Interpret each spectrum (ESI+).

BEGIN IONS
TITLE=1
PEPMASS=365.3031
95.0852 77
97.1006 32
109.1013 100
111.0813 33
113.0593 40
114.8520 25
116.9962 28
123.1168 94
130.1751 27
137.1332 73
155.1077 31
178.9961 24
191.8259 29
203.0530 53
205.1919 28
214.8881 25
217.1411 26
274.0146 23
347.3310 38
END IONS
Fragments with one fitting formula: 137.1332 C10H17+, 123.1168 C9H15+, 111.0813 C7H11O+, 109.1013 C8H13+, 97.1006 C7H13+, 95.0852 C7H11+. Eluted at 39.8 min.

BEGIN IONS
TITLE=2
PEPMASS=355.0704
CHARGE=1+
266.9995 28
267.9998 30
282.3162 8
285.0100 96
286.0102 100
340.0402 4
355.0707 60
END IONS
Reads as siloxane background ion. (p = 0.95). Eluted at 40.0 min.

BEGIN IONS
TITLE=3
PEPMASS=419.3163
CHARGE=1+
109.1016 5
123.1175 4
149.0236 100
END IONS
Likely formula C26H42O4 ([M+H]+, ion C26H43O4+). Class: Benzene and substituted derivatives. (p = 0.74). Eluted at 40.3 min.
Assigned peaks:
- 109.1016 = C8H13+
- 123.1175 = C9H15+
- 149.0236 = C8H5O3+
Possible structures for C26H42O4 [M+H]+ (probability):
- Diisononyl phthalate, CC(C)CCCCCCOC(=O)c1ccccc1C(=O)OCCCCCCC(C)C: 30%
- Octyl decyl phthalate, CCCCCCCCCCOC(=O)c1ccccc1C(=O)OCCCCCCCC: 5%
- 2-O-(5-methylhexyl) 1-O-undecyl benzene-1,2-dicarboxylate, CCCCCCCCCCCOC(=O)c1ccccc1C(=O)OCCCCC(C)C: 4%
- 1-O-dodecyl 2-O-(4-methylpentyl) benzene-1,2-dicarboxylate, CCCCCCCCCCCCOC(=O)c1ccccc1C(=O)OCCCC(C)C: 3%
- 2-O-butan-2-yl 1-O-tetradecyl benzene-1,2-dicarboxylate, CCCCCCCCCCCCCCOC(=O)c1ccccc1C(=O)OC(C)CC: 3%
- not listed: 55%

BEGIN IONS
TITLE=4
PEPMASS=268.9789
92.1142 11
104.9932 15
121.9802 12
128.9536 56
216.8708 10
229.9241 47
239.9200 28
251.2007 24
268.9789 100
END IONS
Reads as inorganic or metal-containing ion. (p = 0.80). Eluted at 40.4 min.

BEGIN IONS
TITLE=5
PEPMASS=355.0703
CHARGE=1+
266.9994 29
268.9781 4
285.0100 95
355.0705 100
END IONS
Reads as siloxane background ion. (p = 0.95). Eluted at 40.4 min.

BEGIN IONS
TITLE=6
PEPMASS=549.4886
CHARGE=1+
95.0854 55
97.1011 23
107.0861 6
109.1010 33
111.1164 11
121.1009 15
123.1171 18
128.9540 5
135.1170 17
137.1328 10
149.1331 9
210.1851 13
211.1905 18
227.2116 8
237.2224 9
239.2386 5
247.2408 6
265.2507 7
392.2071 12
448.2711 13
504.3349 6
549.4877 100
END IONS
Likely formula C35H66O5 ([M+H-H2O]+, ion C35H65O4+). (p = 0.85). Eluted at 40.7 min.
Assigned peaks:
- 95.0854 = C7H11+
- 97.1011 = C7H13+
- 107.0861 = C8H11+
- 109.1010 = C8H13+
- 111.1164 = C8H15+
- 121.1009 = C9H13+
- 123.1171 = C9H15+
- 135.1170 = C10H15+
- 137.1328 = C10H17+
- 149.1331 = C11H17+
- 237.2224 = C16H29O+
- 549.4877 = C35H65O4+ (precursor)

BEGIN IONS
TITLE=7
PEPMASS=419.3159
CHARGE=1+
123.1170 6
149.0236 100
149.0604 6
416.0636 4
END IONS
Likely formula C26H42O4 ([M+H]+, ion C26H43O4+). Class: Benzene and substituted derivatives. (p = 0.74). Eluted at 41.3 min.
Assigned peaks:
- 123.1170 = C9H15+
- 149.0236 = C8H5O3+
- 149.0604 = C9H9O2+
Possible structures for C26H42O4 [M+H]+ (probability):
- Diisononyl phthalate, CC(C)CCCCCCOC(=O)c1ccccc1C(=O)OCCCCCCC(C)C: 22%
- Octyl decyl phthalate, CCCCCCCCCCOC(=O)c1ccccc1C(=O)OCCCCCCCC: 5%
- 2-O-(5-methylhexyl) 1-O-undecyl benzene-1,2-dicarboxylate, CCCCCCCCCCCOC(=O)c1ccccc1C(=O)OCCCCC(C)C: 4%
- 1-O-dodecyl 2-O-(4-methylpentyl) benzene-1,2-dicarboxylate, CCCCCCCCCCCCOC(=O)c1ccccc1C(=O)OCCCC(C)C: 4%
- Dinonyl phthalate, CCCCCCCCCOC(=O)c1ccccc1C(=O)OCCCCCCCCC: 4%
- not listed: 61%

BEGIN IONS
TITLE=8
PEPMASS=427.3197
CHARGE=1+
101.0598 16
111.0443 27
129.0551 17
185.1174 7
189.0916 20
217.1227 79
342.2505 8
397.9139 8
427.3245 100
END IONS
Fragments with one fitting formula: 129.0551 C6H9O3+, 111.0443 C6H7O2+, 101.0598 C5H9O2+. Tentative formulas, best first: C28H43O3+ (84% of fragment height); C26H44NaO3+ (84% of fragment height). Eluted at 41.7 min.

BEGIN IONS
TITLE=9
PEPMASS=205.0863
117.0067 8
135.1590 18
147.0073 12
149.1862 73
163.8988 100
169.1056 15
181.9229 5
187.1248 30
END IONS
Ion formula probably C12H13O3+. Some main peaks are unassigned, so the spectrum may be mixed. Eluted at 42.4 min.

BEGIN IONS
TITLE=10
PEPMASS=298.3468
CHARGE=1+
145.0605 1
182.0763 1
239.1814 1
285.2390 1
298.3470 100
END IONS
Ion formula probably C20H44N+. Eluted at 42.8 min.

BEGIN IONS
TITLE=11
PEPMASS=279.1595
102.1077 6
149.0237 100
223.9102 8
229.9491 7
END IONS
Likely formula C16H22O4 ([M+H]+, ion C16H23O4+). (p = 0.82). Eluted at 42.9 min.
Assigned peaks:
- 149.0237 = C8H5O3+
Possible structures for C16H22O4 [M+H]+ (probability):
- Diisobutyl phthalate, CC(C)COC(=O)c1ccccc1C(=O)OCC(C)C: 30%
- Octyl hydrogen phthalate, CCCCCCCCOC(=O)c1ccccc1C(=O)O: 7%
- Dibutyl phthalate, CCCCOC(=O)c1ccccc1C(=O)OCCCC: 7%
- not listed: 56%

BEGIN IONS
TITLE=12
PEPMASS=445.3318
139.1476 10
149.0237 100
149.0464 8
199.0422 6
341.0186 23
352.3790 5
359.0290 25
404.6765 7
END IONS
Likely formula C28H44O4 ([M+H]+, ion C28H45O4+). (p = 0.82). Eluted at 43.1 min.
Assigned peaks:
- 139.1476 = C10H19+
- 149.0237 = C8H5O3+
Possible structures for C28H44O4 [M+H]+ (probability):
- CCCCCCC=CCCOC(=O)c1ccccc1C(=O)OCCCCCCCCCC (in silico): 11%
- not listed: 89%

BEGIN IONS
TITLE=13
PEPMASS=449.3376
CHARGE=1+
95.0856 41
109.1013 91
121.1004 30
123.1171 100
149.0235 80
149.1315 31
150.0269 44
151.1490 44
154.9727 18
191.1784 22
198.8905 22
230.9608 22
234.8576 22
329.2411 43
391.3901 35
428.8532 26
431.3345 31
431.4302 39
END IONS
Ion formula probably C26H45N2O4+. (p = 0.80). Eluted at 43.2 min.
Assigned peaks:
- 95.0856 = C7H11+
- 109.1013 = C8H13+
- 121.1004 = C9H13+
- 123.1171 = C9H15+
- 149.0235 = C8H5O3+
- 151.1490 = C11H19+

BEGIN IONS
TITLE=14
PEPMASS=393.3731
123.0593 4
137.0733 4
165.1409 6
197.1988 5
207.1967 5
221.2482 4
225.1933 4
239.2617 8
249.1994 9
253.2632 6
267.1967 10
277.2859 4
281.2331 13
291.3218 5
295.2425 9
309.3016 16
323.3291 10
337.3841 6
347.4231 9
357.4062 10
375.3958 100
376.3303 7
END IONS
Ion formula probably C26H49O2+. A better scan would help confirm this. Some main peaks are unassigned, so the spectrum may be mixed. Eluted at 43.8 min.

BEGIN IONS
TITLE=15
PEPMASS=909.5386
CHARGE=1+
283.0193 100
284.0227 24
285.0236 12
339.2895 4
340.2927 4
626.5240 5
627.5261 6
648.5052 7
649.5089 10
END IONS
A weak lead: PI 38:5, C47H81O13P, [M+Na]+. What was isolated is the M+2 isotope of that ion. (p = 0.66). Eluted at 44.0 min.

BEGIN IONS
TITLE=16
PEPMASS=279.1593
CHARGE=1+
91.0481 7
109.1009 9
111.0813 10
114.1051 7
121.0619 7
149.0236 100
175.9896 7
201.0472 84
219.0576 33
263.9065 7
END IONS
The ion is C16H23O4+. A better scan would help confirm this. Eluted at 44.0 min.

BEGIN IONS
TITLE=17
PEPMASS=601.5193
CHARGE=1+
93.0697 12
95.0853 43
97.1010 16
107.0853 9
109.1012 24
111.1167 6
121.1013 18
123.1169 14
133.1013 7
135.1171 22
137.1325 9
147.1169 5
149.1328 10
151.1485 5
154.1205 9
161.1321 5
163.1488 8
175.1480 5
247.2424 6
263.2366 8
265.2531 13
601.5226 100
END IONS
Likely formula C39H70O5 ([M+H-H2O]+, ion C39H69O4+). (p = 0.82). Eluted at 44.2 min.
Assigned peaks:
- 93.0697 = C7H9+
- 95.0853 = C7H11+
- 97.1010 = C7H13+
- 107.0853 = C8H11+
- 109.1012 = C8H13+
- 111.1167 = C8H15+
- 121.1013 = C9H13+
- 123.1169 = C9H15+
- 133.1013 = C10H13+
- 135.1171 = C10H15+
- 137.1325 = C10H17+
- 147.1169 = C11H15+
- 149.1328 = C11H17+
- 151.1485 = C11H19+
- 161.1321 = C12H17+
- 163.1488 = C12H19+
- 175.1480 = C13H19+
- 247.2424 = C18H31+
- 263.2366 = C18H31O+
- 265.2531 = C18H33O+
- 601.5226 = C39H69O4+ (precursor)

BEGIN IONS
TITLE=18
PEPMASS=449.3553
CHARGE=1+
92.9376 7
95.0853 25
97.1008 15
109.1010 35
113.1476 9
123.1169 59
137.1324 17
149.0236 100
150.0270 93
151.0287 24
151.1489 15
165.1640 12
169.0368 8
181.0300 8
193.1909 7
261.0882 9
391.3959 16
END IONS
Fragments with one fitting formula: 165.1640 C12H21+, 151.1489 C11H19+, 137.1324 C10H17+, 123.1169 C9H15+, 109.1010 C8H13+, 97.1008 C7H13+, 95.0853 C7H11+. Eluted at 44.3 min.

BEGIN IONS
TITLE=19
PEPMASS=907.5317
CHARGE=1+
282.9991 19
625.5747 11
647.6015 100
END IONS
The ion is C47H81NaO13P+. A better scan would help confirm this. Eluted at 44.7 min.

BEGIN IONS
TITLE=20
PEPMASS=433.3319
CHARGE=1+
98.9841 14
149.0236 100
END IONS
Ion formula probably C27H45O4+. (p = 0.58). Eluted at 44.8 min.
Assigned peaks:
- 149.0236 = C8H5O3+
Possible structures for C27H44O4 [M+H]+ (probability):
- 2-O-decyl 1-O-nonyl benzene-1,2-dicarboxylate, CCCCCCCCCCOC(=O)c1ccccc1C(=O)OCCCCCCCCC: 16%
- not listed: 84%

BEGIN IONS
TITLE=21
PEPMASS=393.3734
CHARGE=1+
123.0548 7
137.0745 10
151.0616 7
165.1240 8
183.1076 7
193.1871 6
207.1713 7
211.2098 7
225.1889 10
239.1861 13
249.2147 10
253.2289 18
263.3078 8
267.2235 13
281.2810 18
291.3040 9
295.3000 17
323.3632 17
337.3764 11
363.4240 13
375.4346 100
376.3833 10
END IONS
Ion formula probably C26H49O2+. A better scan would help confirm this. Some main peaks are unassigned, so the spectrum may be mixed. Eluted at 44.9 min.

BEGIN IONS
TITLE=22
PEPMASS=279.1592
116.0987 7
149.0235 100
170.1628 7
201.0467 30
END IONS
Likely formula C16H22O4 ([M+H]+, ion C16H23O4+). Class: Benzene and substituted derivatives. (p = 0.78). Eluted at 45.2 min.
Assigned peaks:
- 149.0235 = C8H5O3+
Possible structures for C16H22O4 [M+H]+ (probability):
- Diisobutyl phthalate, CC(C)COC(=O)c1ccccc1C(=O)OCC(C)C: 30%
- Octyl hydrogen phthalate, CCCCCCCCOC(=O)c1ccccc1C(=O)O: 7%
- Dibutyl phthalate, CCCCOC(=O)c1ccccc1C(=O)OCCCC: 6%
- 2-Methyl butyl propyl phthalate, CCCOC(=O)c1ccccc1C(=O)OCC(C)CC: 3%
- not listed: 54%

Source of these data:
Source: Homo sapiens
Acquired on: LTQ Orbitrap Velos
Study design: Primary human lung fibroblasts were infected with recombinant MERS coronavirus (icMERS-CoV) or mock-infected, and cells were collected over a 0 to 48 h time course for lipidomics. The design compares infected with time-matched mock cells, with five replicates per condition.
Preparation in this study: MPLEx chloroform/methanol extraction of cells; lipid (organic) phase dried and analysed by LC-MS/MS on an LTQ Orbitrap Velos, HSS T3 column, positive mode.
Sample metadata: material: primary lung fibroblasts; time: 12 h; treatment: mock infection (no virus); method: lipidomics LC-MS/MS, positive mode, HSS T3, LTQ Orbitrap Velos
Data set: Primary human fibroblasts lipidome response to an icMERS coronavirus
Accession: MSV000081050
